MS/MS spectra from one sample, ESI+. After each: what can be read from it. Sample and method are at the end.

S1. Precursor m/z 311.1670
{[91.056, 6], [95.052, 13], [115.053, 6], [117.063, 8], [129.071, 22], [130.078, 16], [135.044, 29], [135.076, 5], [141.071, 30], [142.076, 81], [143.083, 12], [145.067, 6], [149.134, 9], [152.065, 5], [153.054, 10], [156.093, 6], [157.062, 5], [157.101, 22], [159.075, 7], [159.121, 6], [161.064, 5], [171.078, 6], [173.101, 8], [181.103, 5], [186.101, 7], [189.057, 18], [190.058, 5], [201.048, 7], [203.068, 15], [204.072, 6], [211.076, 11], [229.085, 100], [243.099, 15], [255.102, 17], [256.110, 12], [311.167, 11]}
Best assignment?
[M+H]+ of C20H22O3; best candidate, uncertain: C=CC1(C)CC(C=C(C)C)Oc2c1c(=O)oc1cccc(C)c21. Observed at 5.4 min.
Peak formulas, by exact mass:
  m/z 115.053 C9H7+ (C11H16O3 lost)
  m/z 129.071 C10H9+ (C10H14O3 lost)
  m/z 135.044 C8H7O2+ (C12H16O lost)
  m/z 141.071 C11H9+ (C9H14O3 lost)
  m/z 145.067 C10H9O+ (C10H14O2 lost)
  m/z 149.134 C11H17+ (C9H6O3 lost)
  m/z 153.054 C8H9O3+ (C12H14 lost)
  m/z 157.101 C12H13+ (C8H10O3 lost)
  m/z 181.103 C14H13+ (C6H10O3 lost)
  m/z 211.076 C14H11O2+ (C6H12O lost)
  m/z 229.085 C14H13O3+ (C6H10 lost)
  m/z 243.099 C15H15O3+ (C5H8 lost)
  m/z 255.102 C16H15O3+ (C4H8 lost)
  m/z 311.167 precursor
Candidates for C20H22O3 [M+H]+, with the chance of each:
  C=CC1(C)CC(C=C(C)C)Oc2c1c(=O)oc1cccc(C)c21 (51%)
  not listed (49%)

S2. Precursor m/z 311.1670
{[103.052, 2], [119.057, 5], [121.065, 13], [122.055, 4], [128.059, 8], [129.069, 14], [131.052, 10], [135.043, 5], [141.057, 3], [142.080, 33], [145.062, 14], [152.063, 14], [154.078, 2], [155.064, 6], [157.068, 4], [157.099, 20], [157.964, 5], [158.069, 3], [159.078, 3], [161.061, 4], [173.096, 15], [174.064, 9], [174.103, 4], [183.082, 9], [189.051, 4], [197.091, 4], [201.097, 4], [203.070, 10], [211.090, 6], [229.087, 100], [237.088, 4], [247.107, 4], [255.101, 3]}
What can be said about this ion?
C20H23O3+; most likely C20H22O3 as [M+H]+. No structure assigned. Observed at 5.7 min.
Peak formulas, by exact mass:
  m/z 121.065 C8H9O+ (C12H14O2 lost)
  m/z 129.069 C10H9+ (C10H14O3 lost)
  m/z 135.043 C8H7O2+ (C12H16O lost)
  m/z 161.061 C10H9O2+ (C10H14O lost)
  m/z 173.096 C12H13O+ (C8H10O2 lost)
  m/z 183.082 C13H11O+ (C7H12O2 lost)
  m/z 203.070 C12H11O3+ (C8H12 lost)
  m/z 229.087 C14H13O3+ (C6H10 lost)
Candidates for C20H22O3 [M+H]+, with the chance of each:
  C=CC1(C)CC(C=C(C)C)Oc2c1c(=O)oc1cccc(C)c21 (34%)
  not listed (66%)

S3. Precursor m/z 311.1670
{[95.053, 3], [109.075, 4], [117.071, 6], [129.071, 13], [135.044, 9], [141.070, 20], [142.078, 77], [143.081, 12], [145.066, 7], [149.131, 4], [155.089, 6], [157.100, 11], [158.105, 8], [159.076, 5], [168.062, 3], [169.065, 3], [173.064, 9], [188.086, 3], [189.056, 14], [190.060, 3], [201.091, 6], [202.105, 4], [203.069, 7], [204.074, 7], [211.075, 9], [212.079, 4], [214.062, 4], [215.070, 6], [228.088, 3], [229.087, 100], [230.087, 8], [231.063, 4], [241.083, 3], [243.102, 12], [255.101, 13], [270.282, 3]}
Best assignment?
[M+H]+ of C20H22O3; a weak lead is C=CC1(C)CC(C=C(C)C)Oc2c1c(=O)oc1cccc(C)c21 or something close to it. Observed at 5.1 min.
Peak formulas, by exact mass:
  m/z 117.071 C9H9+ (C11H14O3 lost)
  m/z 129.071 C10H9+ (C10H14O3 lost)
  m/z 135.044 C8H7O2+ (C12H16O lost)
  m/z 141.070 C11H9+ (C9H14O3 lost)
  m/z 145.066 C10H9O+ (C10H14O2 lost)
  m/z 149.131 C11H17+ (C9H6O3 lost)
  m/z 157.100 C12H13+ (C8H10O3 lost)
  m/z 189.056 C11H9O3+ (C9H14 lost)
  m/z 201.091 C13H13O2+ (C7H10O lost)
  m/z 203.069 C12H11O3+ (C8H12 lost)
  m/z 211.075 C14H11O2+ (C6H12O lost)
  m/z 215.070 C13H11O3+ (C7H12 lost)
  m/z 229.087 C14H13O3+ (C6H10 lost)
  m/z 243.102 C15H15O3+ (C5H8 lost)
  m/z 255.101 C16H15O3+ (C4H8 lost)
Candidates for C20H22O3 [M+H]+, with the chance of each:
  C=CC1(C)CC(C=C(C)C)Oc2c1c(=O)oc1cccc(C)c21 (26%)
  not listed (74%)

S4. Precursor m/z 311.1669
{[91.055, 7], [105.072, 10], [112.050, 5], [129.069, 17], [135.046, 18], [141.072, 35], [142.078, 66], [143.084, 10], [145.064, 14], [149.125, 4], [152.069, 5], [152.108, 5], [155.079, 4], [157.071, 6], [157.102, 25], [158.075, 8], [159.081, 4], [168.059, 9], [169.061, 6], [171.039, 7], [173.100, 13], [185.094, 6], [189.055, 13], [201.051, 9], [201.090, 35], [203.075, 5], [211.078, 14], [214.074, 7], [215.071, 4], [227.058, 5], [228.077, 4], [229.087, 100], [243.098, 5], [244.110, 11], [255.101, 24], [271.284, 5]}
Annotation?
[M+H]+ of C20H22O3; a weak lead is C=CC1(C)CC(C=C(C)C)Oc2c1c(=O)oc1cccc(C)c21 or something close to it. This scan alone may not settle the call. Observed at 5.4 min.
Peak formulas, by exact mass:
  m/z 91.055 C7H7+
  m/z 129.069 C10H9+ (C10H14O3 lost)
  m/z 135.046 C8H7O2+ (C12H16O lost)
  m/z 143.084 C11H11+ (C9H12O3 lost)
  m/z 145.064 C10H9O+ (C10H14O2 lost)
  m/z 157.102 C12H13+ (C8H10O3 lost)
  m/z 159.081 C11H11O+ (C9H12O2 lost)
  m/z 185.094 C13H13O+ (C7H10O2 lost)
  m/z 189.055 C11H9O3+ (C9H14 lost)
  m/z 201.090 C13H13O2+ (C7H10O lost)
  m/z 211.078 C14H11O2+ (C6H12O lost)
  m/z 215.071 C13H11O3+ (C7H12 lost)
  m/z 229.087 C14H13O3+ (C6H10 lost)
  m/z 255.101 C16H15O3+ (C4H8 lost)
Candidates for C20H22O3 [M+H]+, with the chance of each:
  C=CC1(C)CC(C=C(C)C)Oc2c1c(=O)oc1cccc(C)c21 (37%)
  not listed (63%)

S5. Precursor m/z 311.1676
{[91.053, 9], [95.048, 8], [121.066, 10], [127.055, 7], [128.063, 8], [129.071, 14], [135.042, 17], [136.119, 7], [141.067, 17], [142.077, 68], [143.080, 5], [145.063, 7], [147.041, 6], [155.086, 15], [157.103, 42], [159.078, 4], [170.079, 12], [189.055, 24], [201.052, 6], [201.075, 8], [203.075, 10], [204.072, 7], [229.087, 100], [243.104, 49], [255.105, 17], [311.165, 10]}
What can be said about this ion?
C20H23O3+; most likely C20H22O3 as [M+H]+. No structure assigned. This scan alone may not settle the call. Observed at 5.7 min.
Peak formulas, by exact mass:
  m/z 91.053 C7H7+
  m/z 95.048 C6H7O+
  m/z 121.066 C8H9O+ (C12H14O2 lost)
  m/z 127.055 C10H7+ (C10H16O3 lost)
  m/z 129.071 C10H9+ (C10H14O3 lost)
  m/z 155.086 C12H11+ (C8H12O3 lost)
  m/z 157.103 C12H13+ (C8H10O3 lost)
  m/z 189.055 C11H9O3+ (C9H14 lost)
  m/z 201.052 C12H9O3+ (C8H14 lost)
  m/z 229.087 C14H13O3+ (C6H10 lost)
  m/z 243.104 C15H15O3+ (C5H8 lost)
  m/z 255.105 C16H15O3+ (C4H8 lost)
  m/z 311.165 precursor
Candidates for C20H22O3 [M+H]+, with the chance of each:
  C=CC1(C)CC(C=C(C)C)Oc2c1c(=O)oc1cccc(C)c21 (25%)
  not listed (75%)

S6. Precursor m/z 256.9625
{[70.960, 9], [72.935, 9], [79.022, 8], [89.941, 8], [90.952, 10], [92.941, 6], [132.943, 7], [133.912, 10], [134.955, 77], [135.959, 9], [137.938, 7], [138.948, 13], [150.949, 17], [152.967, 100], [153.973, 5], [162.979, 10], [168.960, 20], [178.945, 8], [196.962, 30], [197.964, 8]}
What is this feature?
Reads as inorganic or metal-containing ion. Observed at 8.0 min.

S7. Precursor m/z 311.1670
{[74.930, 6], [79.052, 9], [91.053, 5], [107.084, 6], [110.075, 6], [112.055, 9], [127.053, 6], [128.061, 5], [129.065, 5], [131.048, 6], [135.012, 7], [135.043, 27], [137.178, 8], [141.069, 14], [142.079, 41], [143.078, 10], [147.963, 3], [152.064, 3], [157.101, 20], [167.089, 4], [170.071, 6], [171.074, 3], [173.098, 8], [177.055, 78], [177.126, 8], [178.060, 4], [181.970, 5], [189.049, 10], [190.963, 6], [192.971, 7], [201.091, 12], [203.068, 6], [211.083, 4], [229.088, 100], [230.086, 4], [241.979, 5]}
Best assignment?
C20H23O3+; most likely C20H22O3 as [M+H]+. No structure assigned. Observed at 4.0 min.
Peak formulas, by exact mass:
  m/z 91.053 C7H7+
  m/z 107.084 C8H11+
  m/z 127.053 C10H7+ (C10H16O3 lost)
  m/z 131.048 C9H7O+ (C11H16O2 lost)
  m/z 135.043 C8H7O2+ (C12H16O lost)
  m/z 141.069 C11H9+ (C9H14O3 lost)
  m/z 157.101 C12H13+ (C8H10O3 lost)
  m/z 177.055 C10H9O3+ (C10H14 lost)
  m/z 177.126 C12H17O+ (C8H6O2 lost)
  m/z 201.091 C13H13O2+ (C7H10O lost)
  m/z 203.068 C12H11O3+ (C8H12 lost)
  m/z 229.088 C14H13O3+ (C6H10 lost)
Candidates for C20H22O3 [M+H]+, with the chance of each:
  C=CC1(C)CC(C=C(C)C)Oc2c1c(=O)oc1cccc(C)c21 (14%)
  not listed (86%)

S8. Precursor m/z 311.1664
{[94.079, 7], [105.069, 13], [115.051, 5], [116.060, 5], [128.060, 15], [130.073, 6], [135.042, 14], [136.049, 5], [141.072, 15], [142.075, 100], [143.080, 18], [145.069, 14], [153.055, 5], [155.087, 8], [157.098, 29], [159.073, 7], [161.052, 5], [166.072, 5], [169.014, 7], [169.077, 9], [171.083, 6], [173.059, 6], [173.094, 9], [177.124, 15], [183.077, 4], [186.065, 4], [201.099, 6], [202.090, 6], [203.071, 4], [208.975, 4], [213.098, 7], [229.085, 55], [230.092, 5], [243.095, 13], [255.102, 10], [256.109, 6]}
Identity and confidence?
[M+H]+ of C20H22O3, probably C=CC1(C)CC(C=C(C)C)Oc2c1c(=O)oc1cccc(C)c21. Much of the strong signal is not assigned to this ion. Observed at 4.6 min.

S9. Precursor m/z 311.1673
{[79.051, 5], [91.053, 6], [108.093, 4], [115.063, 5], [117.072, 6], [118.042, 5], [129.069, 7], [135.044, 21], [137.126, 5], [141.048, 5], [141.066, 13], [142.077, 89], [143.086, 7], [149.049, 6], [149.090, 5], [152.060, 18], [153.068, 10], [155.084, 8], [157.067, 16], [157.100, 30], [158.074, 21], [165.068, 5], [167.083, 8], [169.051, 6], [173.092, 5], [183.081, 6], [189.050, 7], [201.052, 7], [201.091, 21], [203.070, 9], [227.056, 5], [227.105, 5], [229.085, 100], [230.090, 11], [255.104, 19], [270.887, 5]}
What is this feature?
[M+H]+ of C20H22O3; a weak lead is C=CC1(C)CC(C=C(C)C)Oc2c1c(=O)oc1cccc(C)c21 or something close to it. This scan alone may not settle the call. Observed at 4.8 min.
Peak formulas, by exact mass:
  m/z 91.053 C7H7+
  m/z 117.072 C9H9+ (C11H14O3 lost)
  m/z 129.069 C10H9+ (C10H14O3 lost)
  m/z 135.044 C8H7O2+ (C12H16O lost)
  m/z 143.086 C11H11+ (C9H12O3 lost)
  m/z 155.084 C12H11+ (C8H12O3 lost)
  m/z 157.100 C12H13+ (C8H10O3 lost)
  m/z 165.068 C13H9+ (C7H14O3 lost)
  m/z 183.081 C13H11O+ (C7H12O2 lost)
  m/z 201.052 C12H9O3+ (C8H14 lost)
  m/z 201.091 C13H13O2+ (C7H10O lost)
  m/z 203.070 C12H11O3+ (C8H12 lost)
  m/z 227.105 C15H15O2+ (C5H8O lost)
  m/z 229.085 C14H13O3+ (C6H10 lost)
  m/z 255.104 C16H15O3+ (C4H8 lost)
Candidates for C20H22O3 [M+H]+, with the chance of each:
  C=CC1(C)CC(C=C(C)C)Oc2c1c(=O)oc1cccc(C)c21 (24%)
  not listed (76%)

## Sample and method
Mass spectrometer: Maxis II HD Bruker q-TOF
Study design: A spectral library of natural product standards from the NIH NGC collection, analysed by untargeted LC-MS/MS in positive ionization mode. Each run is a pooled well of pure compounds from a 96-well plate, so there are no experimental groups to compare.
Sample: run type: standard; material: (E)-3-(3-hydroxy-4-methoxyphenyl)prop-2-enoic acid
Title: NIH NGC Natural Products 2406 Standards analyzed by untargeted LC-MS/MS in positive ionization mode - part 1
